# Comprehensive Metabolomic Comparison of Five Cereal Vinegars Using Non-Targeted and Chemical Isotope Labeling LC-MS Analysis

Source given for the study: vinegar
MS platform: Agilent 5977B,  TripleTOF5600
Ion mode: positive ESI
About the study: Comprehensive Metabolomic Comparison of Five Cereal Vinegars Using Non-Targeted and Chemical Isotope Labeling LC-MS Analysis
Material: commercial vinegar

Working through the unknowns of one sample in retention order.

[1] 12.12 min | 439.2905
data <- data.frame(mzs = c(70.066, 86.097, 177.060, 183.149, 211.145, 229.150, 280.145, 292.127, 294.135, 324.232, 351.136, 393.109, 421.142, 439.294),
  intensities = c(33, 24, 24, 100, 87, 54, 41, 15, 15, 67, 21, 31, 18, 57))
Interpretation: Tentative composition C22H39N4O5+.
Assigned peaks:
86.097 C5H12N+
183.149 C10H19N2O+
211.145 C11H19N2O2+
280.145 C19H20O2+•
294.135 C15H20NO5+
439.294 C22H39N4O5+ (precursor)

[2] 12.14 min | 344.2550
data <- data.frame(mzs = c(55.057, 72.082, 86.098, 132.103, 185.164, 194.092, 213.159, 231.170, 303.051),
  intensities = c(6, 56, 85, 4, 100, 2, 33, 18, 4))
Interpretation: [M+H]+ of C17H33N3O4; a weak lead is Val-Leu-Ile, CCC(C)C(NC(=O)C(CC(C)C)NC(=O)C(N)C(C)C)C(=O)O or something close to it.
Assigned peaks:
72.082 C4H10N+
185.164 C10H21N2O+
213.159 C11H21N2O2+
231.170 C11H23N2O3+
Candidates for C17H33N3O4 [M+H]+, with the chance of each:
Val-Ile-Ile, CCC(C)C(NC(=O)C(NC(=O)C(N)C(C)C)C(C)CC)C(=O)O 0.06
Val-Ile-Leu, CCC(C)C(NC(=O)C(N)C(C)C)C(=O)NC(CC(C)C)C(=O)O 0.04
Val-Leu-Ile, CCC(C)C(NC(=O)C(CC(C)C)NC(=O)C(N)C(C)C)C(=O)O 0.03
not listed 0.87

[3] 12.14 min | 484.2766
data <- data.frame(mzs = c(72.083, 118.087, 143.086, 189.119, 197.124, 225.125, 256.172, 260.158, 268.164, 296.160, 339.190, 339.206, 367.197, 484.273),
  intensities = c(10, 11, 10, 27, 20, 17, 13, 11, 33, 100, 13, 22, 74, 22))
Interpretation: By mass alone: 143.086 C11H11+, 118.087 C5H12NO2+.

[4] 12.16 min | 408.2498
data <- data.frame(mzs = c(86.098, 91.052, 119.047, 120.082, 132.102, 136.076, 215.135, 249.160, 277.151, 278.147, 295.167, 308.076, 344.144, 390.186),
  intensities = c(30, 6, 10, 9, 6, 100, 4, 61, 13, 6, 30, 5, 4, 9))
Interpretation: Tentative composition C21H34N3O5+. A better scan would help confirm this.
Assigned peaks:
132.102 C6H14NO2+
136.076 C8H10NO+
249.160 C14H21N2O2+
295.167 C15H23N2O4+

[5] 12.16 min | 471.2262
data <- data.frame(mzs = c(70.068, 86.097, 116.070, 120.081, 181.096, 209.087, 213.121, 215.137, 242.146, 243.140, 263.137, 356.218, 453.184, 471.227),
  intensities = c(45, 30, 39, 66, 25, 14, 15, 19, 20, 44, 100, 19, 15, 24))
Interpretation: Likely formula C24H30N4O6 ([M+H]+, ion C24H31N4O6+). A better scan would help confirm this.
Assigned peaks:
86.097 C5H12N+
116.070 C5H10NO2+
120.081 C8H10N+
181.096 C9H13N2O2+
213.121 C5H17N4O5+
471.227 C24H31N4O6+ (precursor)

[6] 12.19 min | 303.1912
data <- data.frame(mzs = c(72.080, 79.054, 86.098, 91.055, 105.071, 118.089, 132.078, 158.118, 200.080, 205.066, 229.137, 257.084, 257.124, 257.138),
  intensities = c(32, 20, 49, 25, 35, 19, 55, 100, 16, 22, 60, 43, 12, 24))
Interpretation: By mass alone: 105.071 C8H9+, 91.055 C7H7+, 86.098 C5H12N+, 79.054 C6H7+. Possible markers: 91.055 (benzyl or tropylium), 86.098 (leucine or isoleucine immonium).

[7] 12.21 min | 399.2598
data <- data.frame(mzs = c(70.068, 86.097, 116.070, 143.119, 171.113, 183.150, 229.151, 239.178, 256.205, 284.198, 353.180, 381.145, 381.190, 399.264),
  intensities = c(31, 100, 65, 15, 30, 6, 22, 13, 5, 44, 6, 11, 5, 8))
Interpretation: [M+H]+ of C19H34N4O5; a weak lead is Ile-Gly-Leu-Pro, CCC(C)C(N)C(=O)NCC(=O)NC(CC(C)C)C(=O)N1CCCC1C(=O)O or something close to it.
Assigned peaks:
86.097 C5H12N+
143.119 C7H15N2O+
171.113 C8H15N2O2+
183.150 C10H19N2O+
256.205 C18H26N+
284.198 C14H26N3O3+
399.264 C19H35N4O5+ (precursor)

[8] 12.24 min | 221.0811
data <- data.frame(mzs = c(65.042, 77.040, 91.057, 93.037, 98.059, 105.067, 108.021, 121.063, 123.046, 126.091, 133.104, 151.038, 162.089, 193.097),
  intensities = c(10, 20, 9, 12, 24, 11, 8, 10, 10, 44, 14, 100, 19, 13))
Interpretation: Ion formula C12H13O4+; adduct and structure open. A better scan would help confirm this. Much of the strong signal is not assigned to this ion.

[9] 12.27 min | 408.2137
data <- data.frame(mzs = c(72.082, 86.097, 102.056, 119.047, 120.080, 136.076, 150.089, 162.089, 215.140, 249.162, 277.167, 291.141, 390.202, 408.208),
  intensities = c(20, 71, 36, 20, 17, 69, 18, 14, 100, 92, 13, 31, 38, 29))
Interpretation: By mass alone: 102.056 C4H8NO2+, 86.097 C5H12N+. Possible markers: 86.097 (leucine or isoleucine immonium). Tentative formulas, best first: C20H30N3O6+ 0.15.

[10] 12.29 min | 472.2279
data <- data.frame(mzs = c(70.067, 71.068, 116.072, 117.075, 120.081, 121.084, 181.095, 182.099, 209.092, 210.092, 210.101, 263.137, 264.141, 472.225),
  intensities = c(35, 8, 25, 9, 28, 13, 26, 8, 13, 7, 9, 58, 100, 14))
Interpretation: Tentative composition C24H31N4O6+. What was isolated is the M+1 isotope of that ion.

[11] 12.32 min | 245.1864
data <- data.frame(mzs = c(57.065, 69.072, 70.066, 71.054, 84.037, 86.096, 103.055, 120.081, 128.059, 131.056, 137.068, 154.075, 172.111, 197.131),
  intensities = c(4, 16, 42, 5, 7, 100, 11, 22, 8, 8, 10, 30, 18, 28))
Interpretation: Likely formula C12H24N2O3 ([M+H]+, ion C12H25N2O3+). Class: Carboxylic acids and derivatives.
Assigned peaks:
70.066 C4H8N+
86.096 C5H12N+
103.055 C8H7+
120.081 C8H10N+
Candidates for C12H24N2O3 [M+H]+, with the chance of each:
Leucylleucine, CC(C)CC(N)C(=O)NC(CC(C)C)C(=O)O 0.08
H-Leu-Ile-OH, CCC(C)C(NC(=O)C(N)CC(C)C)C(=O)O 0.05
not listed 0.87

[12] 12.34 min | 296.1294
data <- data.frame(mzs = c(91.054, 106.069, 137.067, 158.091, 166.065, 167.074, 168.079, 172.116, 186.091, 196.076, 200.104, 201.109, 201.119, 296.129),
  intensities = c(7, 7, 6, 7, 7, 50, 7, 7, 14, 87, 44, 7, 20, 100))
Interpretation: By mass alone: 91.054 C7H7+.

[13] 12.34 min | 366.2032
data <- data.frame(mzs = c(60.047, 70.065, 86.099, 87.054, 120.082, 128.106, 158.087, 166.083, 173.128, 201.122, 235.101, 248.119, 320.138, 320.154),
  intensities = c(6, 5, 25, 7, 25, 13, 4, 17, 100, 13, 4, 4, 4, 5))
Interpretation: [M+H]+ of C18H27N3O5; a weak lead is Ser-Leu-Phe, CC(C)CC(NC(=O)C(N)CO)C(=O)NC(Cc1ccccc1)C(=O)O or something close to it.
Assigned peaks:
70.065 C4H8N+
120.082 C8H10N+
166.083 C4H12N3O4+
173.128 C8H17N2O2+
248.119 C16H14N3+
Candidates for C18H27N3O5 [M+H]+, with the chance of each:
Ser-Leu-Phe, CC(C)CC(NC(=O)C(N)CO)C(=O)NC(Cc1ccccc1)C(=O)O 0.13
Ser-Ile-Phe, CCC(C)C(NC(=O)C(N)CO)C(=O)NC(Cc1ccccc1)C(=O)O 0.07
not listed 0.80

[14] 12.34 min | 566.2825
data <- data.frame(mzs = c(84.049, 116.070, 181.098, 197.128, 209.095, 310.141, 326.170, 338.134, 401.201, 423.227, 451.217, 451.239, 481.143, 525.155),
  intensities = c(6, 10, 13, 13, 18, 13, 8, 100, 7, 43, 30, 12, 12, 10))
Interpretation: By mass alone: 116.070 C5H10NO2+.

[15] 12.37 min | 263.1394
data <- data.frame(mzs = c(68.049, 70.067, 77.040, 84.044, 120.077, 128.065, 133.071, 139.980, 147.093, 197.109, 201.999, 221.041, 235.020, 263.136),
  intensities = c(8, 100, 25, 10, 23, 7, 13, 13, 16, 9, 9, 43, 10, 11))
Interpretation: Tentative composition C14H19N2O3+. A better scan would help confirm this. Much of the strong signal is not assigned to this ion.
